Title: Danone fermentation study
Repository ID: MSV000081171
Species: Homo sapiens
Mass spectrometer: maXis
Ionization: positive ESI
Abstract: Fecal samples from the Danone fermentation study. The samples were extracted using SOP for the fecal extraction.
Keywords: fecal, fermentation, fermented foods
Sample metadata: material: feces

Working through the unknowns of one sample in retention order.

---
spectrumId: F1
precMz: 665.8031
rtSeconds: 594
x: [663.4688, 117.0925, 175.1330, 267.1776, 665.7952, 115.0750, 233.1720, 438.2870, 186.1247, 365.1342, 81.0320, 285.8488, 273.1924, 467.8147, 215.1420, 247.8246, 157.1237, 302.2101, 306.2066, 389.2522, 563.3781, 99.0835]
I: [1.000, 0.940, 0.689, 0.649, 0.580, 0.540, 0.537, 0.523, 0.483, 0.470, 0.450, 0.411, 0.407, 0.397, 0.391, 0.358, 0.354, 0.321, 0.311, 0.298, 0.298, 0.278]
Likely inorganic or metal-containing ion. A better scan would help confirm this.

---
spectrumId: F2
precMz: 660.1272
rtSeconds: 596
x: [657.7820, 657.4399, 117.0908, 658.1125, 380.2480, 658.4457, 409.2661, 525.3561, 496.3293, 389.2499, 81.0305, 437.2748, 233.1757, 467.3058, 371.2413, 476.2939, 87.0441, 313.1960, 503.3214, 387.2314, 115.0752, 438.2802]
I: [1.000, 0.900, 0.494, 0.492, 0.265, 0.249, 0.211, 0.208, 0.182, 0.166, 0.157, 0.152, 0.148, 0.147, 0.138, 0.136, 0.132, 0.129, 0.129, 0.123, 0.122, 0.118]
By mass alone: 117.0908 C6H13O2+, 115.0752 C6H11O2+, 87.0441 C4H7O2+.

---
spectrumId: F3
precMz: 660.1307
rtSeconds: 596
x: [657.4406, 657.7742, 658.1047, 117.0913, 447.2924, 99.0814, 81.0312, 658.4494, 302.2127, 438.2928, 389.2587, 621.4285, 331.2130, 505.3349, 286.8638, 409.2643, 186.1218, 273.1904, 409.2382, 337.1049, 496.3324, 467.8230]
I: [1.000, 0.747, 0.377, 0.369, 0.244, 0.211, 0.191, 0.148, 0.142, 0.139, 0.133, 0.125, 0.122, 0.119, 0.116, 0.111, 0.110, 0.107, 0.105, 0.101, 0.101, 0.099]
By mass alone: 117.0913 C6H13O2+.

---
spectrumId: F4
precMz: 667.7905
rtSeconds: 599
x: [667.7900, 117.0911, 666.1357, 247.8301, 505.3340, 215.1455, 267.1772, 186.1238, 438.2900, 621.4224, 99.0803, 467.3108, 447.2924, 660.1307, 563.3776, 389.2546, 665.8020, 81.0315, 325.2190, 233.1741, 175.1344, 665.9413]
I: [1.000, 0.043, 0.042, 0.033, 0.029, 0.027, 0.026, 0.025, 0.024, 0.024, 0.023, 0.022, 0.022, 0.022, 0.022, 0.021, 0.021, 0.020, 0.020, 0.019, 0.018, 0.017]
Likely inorganic or metal-containing ion. A better scan would help confirm this.

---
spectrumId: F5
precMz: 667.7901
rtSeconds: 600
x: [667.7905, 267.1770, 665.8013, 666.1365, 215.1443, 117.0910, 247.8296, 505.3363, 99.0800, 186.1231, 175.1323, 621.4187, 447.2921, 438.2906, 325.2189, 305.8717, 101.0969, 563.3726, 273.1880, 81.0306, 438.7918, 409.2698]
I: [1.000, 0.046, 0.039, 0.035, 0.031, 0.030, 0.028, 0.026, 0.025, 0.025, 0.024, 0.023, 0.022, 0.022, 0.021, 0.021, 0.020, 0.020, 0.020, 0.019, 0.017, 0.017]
Likely inorganic or metal-containing ion. A better scan would help confirm this.

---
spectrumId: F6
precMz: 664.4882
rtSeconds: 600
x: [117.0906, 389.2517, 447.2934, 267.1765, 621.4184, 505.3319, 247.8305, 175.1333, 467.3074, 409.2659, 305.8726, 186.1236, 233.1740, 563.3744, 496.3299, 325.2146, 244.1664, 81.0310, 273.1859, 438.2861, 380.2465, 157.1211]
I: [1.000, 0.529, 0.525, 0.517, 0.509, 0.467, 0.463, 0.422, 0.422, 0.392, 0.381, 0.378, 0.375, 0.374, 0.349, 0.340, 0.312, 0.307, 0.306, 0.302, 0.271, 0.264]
By mass alone: 117.0906 C6H13O2+.

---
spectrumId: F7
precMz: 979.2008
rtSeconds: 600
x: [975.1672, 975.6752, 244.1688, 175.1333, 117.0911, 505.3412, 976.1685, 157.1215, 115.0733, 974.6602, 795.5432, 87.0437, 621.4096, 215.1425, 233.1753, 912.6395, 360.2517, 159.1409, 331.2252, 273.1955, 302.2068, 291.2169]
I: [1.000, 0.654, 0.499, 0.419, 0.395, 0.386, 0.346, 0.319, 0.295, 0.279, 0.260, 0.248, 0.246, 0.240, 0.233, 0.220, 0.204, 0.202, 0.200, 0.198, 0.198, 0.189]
By mass alone: 117.0911 C6H13O2+, 87.0437 C4H7O2+.

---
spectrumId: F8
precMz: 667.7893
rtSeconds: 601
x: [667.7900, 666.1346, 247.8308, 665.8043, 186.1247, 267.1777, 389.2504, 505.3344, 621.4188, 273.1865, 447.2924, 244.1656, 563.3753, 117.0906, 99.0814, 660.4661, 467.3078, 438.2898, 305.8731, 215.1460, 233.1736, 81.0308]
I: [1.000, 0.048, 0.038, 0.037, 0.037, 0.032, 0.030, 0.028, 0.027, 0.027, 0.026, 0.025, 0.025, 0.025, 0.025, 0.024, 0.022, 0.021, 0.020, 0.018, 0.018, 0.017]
Likely inorganic or metal-containing ion. A better scan would help confirm this.

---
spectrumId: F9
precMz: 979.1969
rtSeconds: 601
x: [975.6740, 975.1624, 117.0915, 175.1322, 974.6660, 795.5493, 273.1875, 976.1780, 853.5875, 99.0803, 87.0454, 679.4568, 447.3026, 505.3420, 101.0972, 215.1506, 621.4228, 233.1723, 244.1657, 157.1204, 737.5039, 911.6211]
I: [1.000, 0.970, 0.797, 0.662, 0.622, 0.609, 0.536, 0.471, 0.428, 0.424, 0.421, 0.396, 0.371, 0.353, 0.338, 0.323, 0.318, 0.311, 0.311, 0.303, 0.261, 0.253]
By mass alone: 117.0915 C6H13O2+, 99.0803 C6H11O+.

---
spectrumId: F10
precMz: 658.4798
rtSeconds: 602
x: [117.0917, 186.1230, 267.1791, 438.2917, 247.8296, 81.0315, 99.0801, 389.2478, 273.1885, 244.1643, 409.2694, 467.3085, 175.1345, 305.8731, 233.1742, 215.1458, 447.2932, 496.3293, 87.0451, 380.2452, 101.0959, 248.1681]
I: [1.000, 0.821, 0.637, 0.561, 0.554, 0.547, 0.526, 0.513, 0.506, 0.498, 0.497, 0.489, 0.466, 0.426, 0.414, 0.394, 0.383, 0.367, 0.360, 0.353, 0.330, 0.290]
By mass alone: 101.0959 C6H13O+, 99.0801 C6H11O+.

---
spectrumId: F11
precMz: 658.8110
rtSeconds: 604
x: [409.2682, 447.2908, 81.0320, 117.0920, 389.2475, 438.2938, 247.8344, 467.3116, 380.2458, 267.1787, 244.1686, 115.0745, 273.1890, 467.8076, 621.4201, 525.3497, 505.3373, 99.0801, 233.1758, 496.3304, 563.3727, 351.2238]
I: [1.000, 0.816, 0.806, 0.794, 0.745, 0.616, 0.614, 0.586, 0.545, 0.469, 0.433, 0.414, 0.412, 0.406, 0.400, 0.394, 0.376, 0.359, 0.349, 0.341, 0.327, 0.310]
By mass alone: 99.0801 C6H11O+.

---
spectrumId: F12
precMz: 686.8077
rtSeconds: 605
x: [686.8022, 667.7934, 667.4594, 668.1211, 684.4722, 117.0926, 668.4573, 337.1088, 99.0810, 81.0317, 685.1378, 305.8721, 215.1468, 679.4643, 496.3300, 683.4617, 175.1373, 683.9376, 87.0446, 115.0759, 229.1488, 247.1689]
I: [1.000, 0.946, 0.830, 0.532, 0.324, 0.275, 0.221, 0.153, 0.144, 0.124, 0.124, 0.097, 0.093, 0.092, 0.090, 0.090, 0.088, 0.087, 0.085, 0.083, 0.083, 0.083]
By mass alone: 115.0759 C6H11O2+, 87.0446 C4H7O2+.

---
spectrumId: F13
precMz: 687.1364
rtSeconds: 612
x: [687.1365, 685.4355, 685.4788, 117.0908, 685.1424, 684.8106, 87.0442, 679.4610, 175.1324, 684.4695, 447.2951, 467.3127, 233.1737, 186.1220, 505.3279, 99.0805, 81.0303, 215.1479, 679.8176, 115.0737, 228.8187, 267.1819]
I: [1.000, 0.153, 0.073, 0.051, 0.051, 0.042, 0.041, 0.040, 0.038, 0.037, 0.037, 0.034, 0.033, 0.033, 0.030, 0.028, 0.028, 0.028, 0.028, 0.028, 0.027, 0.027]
By mass alone: 117.0908 C6H13O2+, 99.0805 C6H11O+, 87.0442 C4H7O2+.

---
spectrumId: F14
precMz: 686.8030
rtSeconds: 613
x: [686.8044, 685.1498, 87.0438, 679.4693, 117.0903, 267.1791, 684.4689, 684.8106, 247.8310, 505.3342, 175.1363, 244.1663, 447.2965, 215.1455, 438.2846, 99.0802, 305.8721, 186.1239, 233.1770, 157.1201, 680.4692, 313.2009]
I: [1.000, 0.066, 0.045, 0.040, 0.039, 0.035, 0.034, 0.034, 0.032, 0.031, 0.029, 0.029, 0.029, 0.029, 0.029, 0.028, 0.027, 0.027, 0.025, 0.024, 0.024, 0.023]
By mass alone: 99.0802 C6H11O+, 87.0438 C4H7O2+.

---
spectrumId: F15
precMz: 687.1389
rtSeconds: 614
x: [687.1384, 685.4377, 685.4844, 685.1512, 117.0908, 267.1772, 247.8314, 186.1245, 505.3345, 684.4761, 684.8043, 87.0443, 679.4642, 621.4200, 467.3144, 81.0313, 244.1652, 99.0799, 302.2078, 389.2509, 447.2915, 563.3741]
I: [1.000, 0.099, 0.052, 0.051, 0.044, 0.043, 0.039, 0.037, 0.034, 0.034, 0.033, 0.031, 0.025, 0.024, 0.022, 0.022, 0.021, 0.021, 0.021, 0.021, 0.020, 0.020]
By mass alone: 117.0908 C6H13O2+, 87.0443 C4H7O2+.
